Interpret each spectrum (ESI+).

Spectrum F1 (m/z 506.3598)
(95.0857 3)
(104.1072 89) [C5H14NO+]
(109.1013 3)
(125.0000 19) [C2H6O4P+]
(181.0260 29) [C5H10O5P+]
(184.0734 51) [C5H15NO4P+]
(240.0997 33) [C8H19NO5P+]
(365.3052 15) [C23H41O3+]
(506.3602 100) [precursor]
Call: Ion C26H53NO6P+, likely [M+H]+ of C26H52NO6P; structure open. Class: Glycerophospholipids. Estimated probability 0.98. Retention 1348 s.

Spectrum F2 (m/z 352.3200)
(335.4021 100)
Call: Best ion formula, uncertain: C22H42NO2+. Much of the strong signal is not assigned to this ion. Retention 1364 s.

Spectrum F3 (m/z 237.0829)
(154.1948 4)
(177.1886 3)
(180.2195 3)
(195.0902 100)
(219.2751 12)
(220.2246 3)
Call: Reads as calcium adduct ion (CaC8H21O3S+). This scan alone may not settle the call. Estimated probability 0.91. Retention 1369 s.

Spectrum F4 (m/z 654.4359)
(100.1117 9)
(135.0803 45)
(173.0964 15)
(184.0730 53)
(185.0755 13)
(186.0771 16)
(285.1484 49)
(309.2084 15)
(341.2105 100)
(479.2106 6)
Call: Small ions: 100.1117 C6H14N+. Formula candidates: C32H65NO10P+ (score 0.19, explains 74%). Retention 1373 s.

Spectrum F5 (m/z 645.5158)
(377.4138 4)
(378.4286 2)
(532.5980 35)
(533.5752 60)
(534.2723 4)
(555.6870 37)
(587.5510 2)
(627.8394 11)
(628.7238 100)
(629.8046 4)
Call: Likely inorganic or metal-containing ion. This scan alone may not settle the call. Estimated probability 0.72. Retention 1376 s.

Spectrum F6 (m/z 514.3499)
(98.9842 39) [H4O4P+]
(131.0702 39) [C6H11O3+]
(136.9997 42) [C3H6O4P+]
(142.0262 42)
(149.0807 38) [C6H13O4+]
(155.0103 100) [C3H8O5P+]
(193.0257 49) [C6H10O5P+]
(211.0363 19) [C6H12O6P+]
(229.0468 86) [C6H14O7P+]
(247.0576 16) [C6H16O8P+]
Call: Best ion formula, uncertain: C24H53NO8P+. Estimated probability 0.77. Retention 1381 s.

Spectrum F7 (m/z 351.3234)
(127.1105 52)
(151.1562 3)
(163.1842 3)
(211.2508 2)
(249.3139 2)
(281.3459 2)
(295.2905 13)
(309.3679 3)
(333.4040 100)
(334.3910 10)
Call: Best ion formula, uncertain: C19H39N6+. This scan alone may not settle the call. Much of the strong signal is not assigned to this ion. Retention 1383 s.

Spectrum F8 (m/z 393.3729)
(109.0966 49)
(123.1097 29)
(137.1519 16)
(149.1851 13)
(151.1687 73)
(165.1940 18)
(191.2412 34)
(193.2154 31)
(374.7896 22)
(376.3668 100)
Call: Best ion formula, uncertain: C26H49O2+. This scan alone may not settle the call. Much of the strong signal is not assigned to this ion. Retention 1409 s.

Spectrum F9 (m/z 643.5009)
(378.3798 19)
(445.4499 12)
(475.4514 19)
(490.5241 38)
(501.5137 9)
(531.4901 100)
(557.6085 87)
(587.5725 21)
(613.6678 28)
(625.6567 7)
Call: Likely inorganic or metal-containing ion. This scan alone may not settle the call. Estimated probability 0.78. Retention 1411 s.

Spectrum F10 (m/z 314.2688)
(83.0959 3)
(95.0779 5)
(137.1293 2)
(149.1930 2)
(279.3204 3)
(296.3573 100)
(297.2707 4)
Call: Best ion formula, uncertain: C18H36NO3+. Much of the strong signal is not assigned to this ion. Retention 1413 s.

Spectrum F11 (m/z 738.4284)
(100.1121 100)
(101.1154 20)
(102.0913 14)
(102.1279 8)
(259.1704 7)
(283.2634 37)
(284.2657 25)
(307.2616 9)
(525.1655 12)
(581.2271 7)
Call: Small ions: 102.1279 C6H16N+, 100.1121 C6H14N+. Formula candidates: C35H64NO15+ (score 0.08, explains 57%). Retention 1440 s.

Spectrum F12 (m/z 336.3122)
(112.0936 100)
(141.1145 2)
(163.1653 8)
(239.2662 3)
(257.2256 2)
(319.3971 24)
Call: Composition C19H38N5+; not identified further. This scan alone may not settle the call. Much of the strong signal is not assigned to this ion. Retention 1442 s.

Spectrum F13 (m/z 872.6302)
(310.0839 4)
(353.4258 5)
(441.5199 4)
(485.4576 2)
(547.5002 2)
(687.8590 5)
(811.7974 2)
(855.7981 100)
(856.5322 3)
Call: Composition C44H90NO15+; not identified further. This scan alone may not settle the call. Much of the strong signal is not assigned to this ion. Retention 1445 s.

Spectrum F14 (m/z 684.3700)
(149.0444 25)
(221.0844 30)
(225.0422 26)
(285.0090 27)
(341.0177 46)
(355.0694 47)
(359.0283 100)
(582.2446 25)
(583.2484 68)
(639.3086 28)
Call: Likely siloxane background ion. Estimated probability 0.95. Retention 1447 s.

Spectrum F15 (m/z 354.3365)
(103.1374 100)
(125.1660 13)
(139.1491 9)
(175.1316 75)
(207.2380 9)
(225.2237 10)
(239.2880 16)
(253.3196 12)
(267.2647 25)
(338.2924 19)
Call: Best ion formula, uncertain: C22H44NO2+. Much of the strong signal is not assigned to this ion. Retention 1458 s.

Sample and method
Source: Homo sapiens
MS platform: LTQ Orbitrap Velos
Preparation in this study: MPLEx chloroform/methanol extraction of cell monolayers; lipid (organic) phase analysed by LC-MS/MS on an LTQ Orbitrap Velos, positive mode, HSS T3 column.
Time: 12 h
Material: primary human airway epithelial cells
Treatment: mock infection
Method: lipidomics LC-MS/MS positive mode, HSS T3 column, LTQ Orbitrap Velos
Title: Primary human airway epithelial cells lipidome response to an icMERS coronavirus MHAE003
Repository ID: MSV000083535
